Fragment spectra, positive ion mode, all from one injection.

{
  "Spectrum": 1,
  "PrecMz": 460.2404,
  "peaks": {"101.070": [40, "C4H9N2O+"],"102.055": [89, "C4H8NO2+"],"103.053": [11, "C8H7+"],"129.068": 100,"130.087": [14, "C6H12NO2+"],"132.100": 34,"133.099": 8,"155.081": [33, "C7H11N2O2+"],"157.138": 20,"159.119": 8,"172.113": [7, "C12H14N+"],"173.094": 51,"174.094": 12,"183.077": [25, "C8H11N2O3+"],"201.088": [60, "C8H13N2O4+"],"203.140": [48, "C9H19N2O3+"],"211.068": 14,"215.133": 7,"222.078": [8, "C12H8N5+"],"227.097": [11, "C5H15N4O6+"],"230.115": 26,"240.100": 11,"242.158": 7,"258.106": [70, "C10H16N3O5+"],"283.142": 9,"301.150": [17, "C12H21N4O5+"],"329.137": 14,"330.149": 10}
}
Ion C19H34N5O8+, likely [M+H]+ of C19H33N5O8; structure open. Confidence 0.93. Elutes at 1.6 min.

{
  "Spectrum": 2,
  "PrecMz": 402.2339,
  "peaks": {"127.050": [39, "C5H7N2O2+"],"127.086": [13, "C6H11N2O+"],"129.103": [10, "C6H13N2O+"],"132.102": [7, "C6H14NO2+"],"138.017": 8,"141.099": 16,"144.079": 18,"147.115": 7,"152.075": 8,"155.044": 56,"169.098": [31, "C8H13N2O2+"],"170.104": [9, "C6H12N5O+"],"172.072": [100, "C6H10N3O3+"],"173.072": 7,"181.098": [10, "C9H13N2O2+"],"183.110": [7, "C4H15N4O4+"],"185.166": [9, "C10H21N2O+"],"186.121": 13,"208.101": 8,"208.117": 9,"209.087": [9, "C5H13N4O5+"],"209.117": [8, "C12H17O3+"],"214.116": 7,"215.143": 8,"226.122": [60, "C15H16NO+"],"226.158": 14,"227.159": 10,"231.165": 14}
}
Tentative composition C17H32N5O6+. Confidence 0.56. Elutes at 2.3 min.

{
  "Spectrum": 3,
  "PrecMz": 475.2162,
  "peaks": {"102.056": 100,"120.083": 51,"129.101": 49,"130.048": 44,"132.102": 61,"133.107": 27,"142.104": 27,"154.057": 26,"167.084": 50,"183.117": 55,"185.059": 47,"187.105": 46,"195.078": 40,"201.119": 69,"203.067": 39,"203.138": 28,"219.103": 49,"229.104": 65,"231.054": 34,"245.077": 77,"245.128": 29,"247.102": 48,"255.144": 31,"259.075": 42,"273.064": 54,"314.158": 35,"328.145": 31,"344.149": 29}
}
By mass alone: 132.102 C6H14NO2+, 102.056 C4H8NO2+. Elutes at 2.6 min.

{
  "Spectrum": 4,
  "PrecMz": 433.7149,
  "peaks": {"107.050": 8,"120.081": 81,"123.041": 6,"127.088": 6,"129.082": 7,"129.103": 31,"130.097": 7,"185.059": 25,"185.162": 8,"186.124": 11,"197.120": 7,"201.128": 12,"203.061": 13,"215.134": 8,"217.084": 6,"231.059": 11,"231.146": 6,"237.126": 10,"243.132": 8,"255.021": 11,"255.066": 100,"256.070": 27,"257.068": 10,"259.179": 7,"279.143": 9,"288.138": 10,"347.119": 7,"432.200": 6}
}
By mass alone: 120.081 C8H10N+, 107.050 C7H7O+. Elutes at 2.8 min.

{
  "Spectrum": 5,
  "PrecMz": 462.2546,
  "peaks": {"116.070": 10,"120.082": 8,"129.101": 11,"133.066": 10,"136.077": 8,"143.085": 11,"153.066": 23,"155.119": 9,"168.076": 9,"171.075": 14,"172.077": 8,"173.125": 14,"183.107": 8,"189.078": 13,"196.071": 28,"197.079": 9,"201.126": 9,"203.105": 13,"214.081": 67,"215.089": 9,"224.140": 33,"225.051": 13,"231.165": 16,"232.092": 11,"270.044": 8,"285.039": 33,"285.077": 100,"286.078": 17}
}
By mass alone: 155.119 C8H15N2O+, 143.085 C11H11+, 120.082 C8H10N+, 116.070 C5H10NO2+. Elutes at 2.9 min.

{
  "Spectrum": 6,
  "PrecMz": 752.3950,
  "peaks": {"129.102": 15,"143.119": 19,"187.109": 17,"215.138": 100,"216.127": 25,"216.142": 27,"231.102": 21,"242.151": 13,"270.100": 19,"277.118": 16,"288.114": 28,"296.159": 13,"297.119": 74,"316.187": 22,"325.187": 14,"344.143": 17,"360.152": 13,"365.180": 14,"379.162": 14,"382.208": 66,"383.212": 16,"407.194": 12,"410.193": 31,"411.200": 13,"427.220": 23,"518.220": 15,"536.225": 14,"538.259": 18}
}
By mass alone: 143.119 C7H15N2O+. Elutes at 3.0 min.

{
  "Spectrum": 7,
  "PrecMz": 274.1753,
  "peaks": {"98.060": [7, "C5H8NO+"],"106.042": 6,"112.075": [6, "C6H10NO+"],"115.085": [100, "C5H11N2O+"],"116.073": 10,"116.088": 10,"125.058": 6,"129.101": [38, "C6H13N2O+"],"132.100": 10,"135.058": 6,"139.087": [6, "C7H11N2O+"],"143.081": [20, "C6H11N2O2+"],"149.068": 7,"153.050": 7,"155.084": 6,"162.050": [6, "C4H8N3O4+"],"175.091": 7,"183.090": 17,"185.174": 6,"197.129": [8, "C10H17N2O2+ loss of C2H7NO2"],"201.100": 6,"211.090": 16,"211.145": [49, "C11H19N2O2+ loss of CH5NO2"],"212.148": 9,"213.083": 12,"231.165": 13,"244.106": 7,"257.078": 10}
}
Tentative composition C12H24N3O4+. Confidence 0.54. Elutes at 3.0 min.

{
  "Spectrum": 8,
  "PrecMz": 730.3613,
  "peaks": {"155.081": [20, "C7H11N2O2+"],"172.104": 4,"187.107": 4,"203.064": 5,"210.121": 4,"215.140": [15, "C10H19N2O3+"],"228.134": [8, "C10H18N3O3+"],"231.063": 12,"232.064": 3,"233.149": [18, "C10H21N2O4+"],"238.119": [7, "C11H16N3O3+"],"244.164": 9,"256.131": 41,"257.131": [5, "C20H17+"],"272.165": [10, "C17H22NO2+"],"274.136": [4, "C6H20N5O7+"],"290.171": 8,"298.135": 4,"323.204": 4,"344.145": 8,"369.211": 31,"370.216": 7,"387.222": 100,"388.174": 4,"388.224": 18,"389.237": 3,"500.267": 3,"599.277": 3}
}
Tentative composition C31H52N7O13+. Confidence 0.56. Elutes at 3.2 min.

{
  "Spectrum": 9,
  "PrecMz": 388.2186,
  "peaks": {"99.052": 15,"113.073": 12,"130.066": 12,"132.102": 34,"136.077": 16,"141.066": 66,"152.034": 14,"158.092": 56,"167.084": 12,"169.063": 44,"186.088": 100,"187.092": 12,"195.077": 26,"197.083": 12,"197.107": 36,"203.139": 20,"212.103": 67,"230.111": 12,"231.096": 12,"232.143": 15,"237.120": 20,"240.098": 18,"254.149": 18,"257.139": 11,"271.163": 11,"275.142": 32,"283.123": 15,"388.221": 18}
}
By mass alone: 130.066 C9H8N+. Elutes at 3.2 min.

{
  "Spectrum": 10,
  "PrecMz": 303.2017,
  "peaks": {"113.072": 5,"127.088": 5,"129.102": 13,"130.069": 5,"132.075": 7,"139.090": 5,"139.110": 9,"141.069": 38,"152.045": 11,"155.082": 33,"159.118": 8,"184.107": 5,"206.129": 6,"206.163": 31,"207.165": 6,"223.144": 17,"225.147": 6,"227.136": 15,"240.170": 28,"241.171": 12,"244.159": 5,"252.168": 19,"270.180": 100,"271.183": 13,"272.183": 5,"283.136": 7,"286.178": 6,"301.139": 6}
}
Candidate ion formulas, none certain: C13H27N4O4+ (68% of fragment height). Top candidate: [M+H]+ of C13H26N4O4. Assuming C13H27N4O4+: assigned ions: 286.178 C13H24N3O4+, 240.170 C12H22N3O2+, 223.144 C12H19N2O2+, 206.129 C11H16N3O+, 184.107 C8H14N3O2+, 155.082 C7H11N2O2+, 152.045 C6H6N3O2+, 141.069 C11H9+, 129.102 C6H13N2O+, 127.088 C6H11N2O+, 113.072 C5H9N2O+. Elutes at 3.2 min.

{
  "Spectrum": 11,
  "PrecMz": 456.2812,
  "peaks": {"101.071": 2,"102.054": 4,"118.086": 2,"129.066": [6, "C5H9N2O2+"],"131.088": 2,"131.118": [13, "C6H15N2O+"],"132.104": 3,"155.084": 2,"166.087": [6, "C9H12NO2+"],"169.134": [4, "C9H17N2O+"],"173.093": 3,"180.108": 2,"181.097": 3,"197.125": 2,"201.091": 2,"203.136": 3,"208.096": [11, "C11H14NO3+"],"209.094": 5,"214.153": 2,"215.139": [100, "C10H19N2O3+"],"216.145": 10,"225.124": [7, "C11H17N2O3+"],"227.099": 2,"242.152": 11,"258.112": 5,"325.184": 4,"326.172": 2,"340.262": 2}
}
Tentative composition C21H38N5O6+. This spectrum alone may not be enough to confirm it. Confidence 0.69. Elutes at 3.3 min.
Ranked candidates for C21H37N5O6 [M+H]+: Gln-Leu-Val-Pro, CC(C)CC(NC(=O)C(N)CCC(N)=O)C(=O)NC(C(=O)N1CCCC1C(=O)O)C(C)C, p=17%; not listed, p=83%

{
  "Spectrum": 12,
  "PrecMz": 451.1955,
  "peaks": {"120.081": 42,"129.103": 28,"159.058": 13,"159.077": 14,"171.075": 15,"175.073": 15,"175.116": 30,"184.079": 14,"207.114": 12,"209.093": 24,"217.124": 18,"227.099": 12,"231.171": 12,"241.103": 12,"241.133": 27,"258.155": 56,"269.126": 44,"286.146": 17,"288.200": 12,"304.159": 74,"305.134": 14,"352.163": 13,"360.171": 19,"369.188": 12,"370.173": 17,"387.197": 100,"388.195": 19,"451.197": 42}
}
By mass alone: 129.103 C6H13N2O+, 120.081 C8H10N+. Elutes at 3.4 min.

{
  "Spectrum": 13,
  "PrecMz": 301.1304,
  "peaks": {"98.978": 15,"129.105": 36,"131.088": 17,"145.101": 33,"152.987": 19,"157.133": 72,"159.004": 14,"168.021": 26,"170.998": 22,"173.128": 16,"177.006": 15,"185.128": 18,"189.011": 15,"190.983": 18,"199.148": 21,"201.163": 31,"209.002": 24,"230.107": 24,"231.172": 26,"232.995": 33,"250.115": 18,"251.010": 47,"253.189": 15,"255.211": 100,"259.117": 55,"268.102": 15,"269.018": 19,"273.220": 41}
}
No annotation. Elutes at 3.7 min.

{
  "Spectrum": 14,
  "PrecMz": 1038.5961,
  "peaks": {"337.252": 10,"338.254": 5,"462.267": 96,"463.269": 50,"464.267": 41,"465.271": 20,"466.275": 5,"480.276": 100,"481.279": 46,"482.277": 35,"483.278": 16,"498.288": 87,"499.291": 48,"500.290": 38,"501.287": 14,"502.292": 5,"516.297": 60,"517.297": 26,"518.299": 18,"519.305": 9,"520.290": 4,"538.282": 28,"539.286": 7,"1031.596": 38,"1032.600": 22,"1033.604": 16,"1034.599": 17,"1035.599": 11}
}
Tentative composition C52H93O16S2+. What was isolated is the M+1 isotope of that ion. Confidence 0.83. Elutes at 4.1 min.

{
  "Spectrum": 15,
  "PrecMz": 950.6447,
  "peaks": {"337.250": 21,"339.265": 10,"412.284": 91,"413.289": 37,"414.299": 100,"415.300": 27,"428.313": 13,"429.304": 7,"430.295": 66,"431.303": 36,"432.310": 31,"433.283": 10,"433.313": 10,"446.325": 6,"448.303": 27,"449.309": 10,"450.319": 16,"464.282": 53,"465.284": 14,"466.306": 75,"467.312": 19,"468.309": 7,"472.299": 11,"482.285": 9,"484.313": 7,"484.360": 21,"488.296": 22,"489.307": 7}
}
Tentative composition C54H90N2NaO10+. What was isolated is the M+1 isotope of that ion. Confidence 0.59. Elutes at 5.3 min.

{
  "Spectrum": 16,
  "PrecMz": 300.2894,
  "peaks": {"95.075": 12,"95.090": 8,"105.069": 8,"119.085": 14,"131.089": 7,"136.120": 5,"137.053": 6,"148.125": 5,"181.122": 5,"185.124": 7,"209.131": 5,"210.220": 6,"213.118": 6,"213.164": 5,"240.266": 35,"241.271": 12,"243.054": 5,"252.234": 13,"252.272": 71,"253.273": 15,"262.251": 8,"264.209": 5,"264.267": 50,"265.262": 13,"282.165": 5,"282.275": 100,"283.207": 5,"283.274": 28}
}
Composition C18H38NO2+; not identified further. Some main peaks are unassigned, so the spectrum may be mixed. Elutes at 5.4 min.

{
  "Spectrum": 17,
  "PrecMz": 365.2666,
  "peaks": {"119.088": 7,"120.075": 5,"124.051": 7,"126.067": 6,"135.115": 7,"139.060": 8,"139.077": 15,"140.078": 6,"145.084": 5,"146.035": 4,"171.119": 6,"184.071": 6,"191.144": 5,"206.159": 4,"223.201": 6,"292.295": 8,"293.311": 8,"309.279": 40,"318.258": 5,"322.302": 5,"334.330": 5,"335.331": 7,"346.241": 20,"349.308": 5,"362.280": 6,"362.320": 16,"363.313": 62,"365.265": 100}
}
By mass alone: 139.077 C8H11O2+. Elutes at 6.3 min.

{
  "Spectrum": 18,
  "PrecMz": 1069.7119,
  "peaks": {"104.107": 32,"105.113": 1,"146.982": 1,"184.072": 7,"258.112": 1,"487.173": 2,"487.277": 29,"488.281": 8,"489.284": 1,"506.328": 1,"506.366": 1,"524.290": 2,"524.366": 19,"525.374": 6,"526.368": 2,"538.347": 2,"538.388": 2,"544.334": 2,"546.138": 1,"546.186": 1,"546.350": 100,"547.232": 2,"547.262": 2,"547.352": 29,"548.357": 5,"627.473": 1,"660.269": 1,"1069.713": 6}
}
Composition C52H108N2NaO14P2+; not identified further. Some main peaks are unassigned, so the spectrum may be mixed. Elutes at 6.4 min.

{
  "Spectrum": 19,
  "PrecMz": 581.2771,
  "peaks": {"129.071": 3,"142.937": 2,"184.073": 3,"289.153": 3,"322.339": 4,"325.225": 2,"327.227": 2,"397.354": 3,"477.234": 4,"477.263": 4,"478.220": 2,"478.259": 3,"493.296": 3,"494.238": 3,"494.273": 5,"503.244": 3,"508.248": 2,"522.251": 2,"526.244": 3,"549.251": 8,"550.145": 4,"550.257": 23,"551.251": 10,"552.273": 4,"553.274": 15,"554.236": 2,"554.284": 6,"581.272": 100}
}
Mass differences fit CH4O to 549.251. By mass alone: 129.071 C10H9+. Elutes at 7.8 min.

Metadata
Source given for the study: animalia
Mass spectrometer: maXis
Preparation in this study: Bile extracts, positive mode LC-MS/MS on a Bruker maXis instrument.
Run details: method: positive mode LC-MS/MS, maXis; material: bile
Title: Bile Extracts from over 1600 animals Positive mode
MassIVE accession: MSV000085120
